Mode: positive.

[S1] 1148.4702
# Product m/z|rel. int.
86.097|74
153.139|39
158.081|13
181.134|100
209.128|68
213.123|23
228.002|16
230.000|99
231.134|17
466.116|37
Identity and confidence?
By mass alone: 158.081 C7H12NO3+, 153.139 C9H17N2+, 86.097 C5H12N+. Often a marker: 86.097 (leucine or isoleucine immonium); isomers are possible. Eluted at 8.8 min.

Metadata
Organism: Rivularia sp.
Mass spectrometer: Q Exactive HF
Material: cyanobacterial biofilm crude extract
Title: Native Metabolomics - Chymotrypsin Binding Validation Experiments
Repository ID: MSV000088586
